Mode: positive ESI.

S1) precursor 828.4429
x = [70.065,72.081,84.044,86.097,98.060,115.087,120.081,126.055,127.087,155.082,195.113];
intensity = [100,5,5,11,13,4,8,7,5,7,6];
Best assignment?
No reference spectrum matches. No confident formula. By mass alone: 155.082 C7H11N2O2+, 126.055 C6H8NO2+, 120.081 C8H10N+, 98.060 C5H8NO+, 86.097 C5H12N+, 70.065 C4H8N+. It comes off at 4.9 min.

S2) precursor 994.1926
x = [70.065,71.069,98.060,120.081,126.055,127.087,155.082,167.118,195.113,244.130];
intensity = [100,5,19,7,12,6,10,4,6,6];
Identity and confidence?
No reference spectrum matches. No confident formula. By mass alone: 155.082 C7H11N2O2+, 127.087 C6H11N2O+, 126.055 C6H8NO2+, 120.081 C8H10N+, 98.060 C5H8NO+, 70.065 C4H8N+. It comes off at 4.9 min.

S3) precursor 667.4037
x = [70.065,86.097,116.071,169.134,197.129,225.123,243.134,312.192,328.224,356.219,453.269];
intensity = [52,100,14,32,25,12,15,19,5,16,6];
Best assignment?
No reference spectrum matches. Tentative formulas, best first: C32H55N6O9+ (94% of fragment height). By mass alone: 169.134 C9H17N2O+, 116.071 C5H10NO2+, 86.097 C5H12N+, 70.065 C4H8N+. It comes off at 5.2 min.

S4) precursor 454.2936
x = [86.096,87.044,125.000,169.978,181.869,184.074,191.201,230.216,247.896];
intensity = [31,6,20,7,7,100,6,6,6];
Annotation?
A weak lead: LPC 13:0 or its isomer PC O-13:0, C21H44NO7P, [M+H]+. Confidence 0.58. It comes off at 6.5 min.
Peaks: 86.096 = C5H12N+ | 87.044 = C4H7O2+ | 125.000 = C2H6O4P+ | 184.074 = C5H15NO4P+

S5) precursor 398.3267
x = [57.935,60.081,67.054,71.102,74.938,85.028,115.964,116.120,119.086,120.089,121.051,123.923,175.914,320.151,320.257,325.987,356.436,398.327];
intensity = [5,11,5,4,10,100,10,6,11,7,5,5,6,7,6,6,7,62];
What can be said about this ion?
Ion formula probably C23H44NO4+. Class: Fatty Acyls. Confidence 0.66. It comes off at 6.9 min.
Peaks: 60.081 = C3H10N+ | 67.054 = C5H7+ | 85.028 = C4H5O2+ | 119.086 = C9H11+ | 398.327 = C23H44NO4+ (precursor)

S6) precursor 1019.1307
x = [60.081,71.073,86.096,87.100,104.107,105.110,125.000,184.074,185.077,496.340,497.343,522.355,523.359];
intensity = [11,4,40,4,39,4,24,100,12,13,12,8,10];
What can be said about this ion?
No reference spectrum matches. No confident formula. By mass alone: 104.107 C5H14NO+, 86.096 C5H12N+, 60.081 C3H10N+. It comes off at 7.6 min.

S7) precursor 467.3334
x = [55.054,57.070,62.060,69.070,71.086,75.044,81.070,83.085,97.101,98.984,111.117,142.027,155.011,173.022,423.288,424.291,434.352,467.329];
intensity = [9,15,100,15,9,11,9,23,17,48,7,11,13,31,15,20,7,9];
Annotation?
A weak lead: LPE O-18:1, C23H48NO6P, [M+H]+. The selected precursor is its M+1 isotope peak. Confidence 0.57. It comes off at 7.9 min.

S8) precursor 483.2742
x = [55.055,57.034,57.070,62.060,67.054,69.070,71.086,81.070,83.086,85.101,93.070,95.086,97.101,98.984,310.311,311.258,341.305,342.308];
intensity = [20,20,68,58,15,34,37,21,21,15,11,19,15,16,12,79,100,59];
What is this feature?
Ion C22H44O9P+, likely [M+H]+ of C22H43O9P; structure open. Class: Glycerophospholipids. A better scan would help confirm this. Confidence 0.88. It comes off at 8.3 min.
Peaks: 55.055 = C4H7+ | 57.034 = C3H5O+ | 57.070 = C4H9+ | 67.054 = C5H7+ | 69.070 = C5H9+ | 71.086 = C5H11+ | 81.070 = C6H9+ | 83.086 = C6H11+ | 85.101 = C6H13+ | 93.070 = C7H9+ | 95.086 = C7H11+ | 97.101 = C7H13+ | 98.984 = H4O4P+ | 311.258 = C19H35O3+ (C3H9O6P lost) | 341.305 = C21H41O3+ (CH3O6P lost)

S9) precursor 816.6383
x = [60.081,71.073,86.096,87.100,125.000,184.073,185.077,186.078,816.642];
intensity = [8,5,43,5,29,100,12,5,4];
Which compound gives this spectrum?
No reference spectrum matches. No confident formula. By mass alone: 86.096 C5H12N+, 60.081 C3H10N+. It comes off at 8.8 min.

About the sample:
Source: Homo sapiens
Acquired on: Q Exactive
Clinical group: cystic fibrosis
Treatment: before Trikafta
Title: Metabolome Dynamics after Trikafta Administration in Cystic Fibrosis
Tags: Cystic fibrosis, TRIKAFTA
Accession: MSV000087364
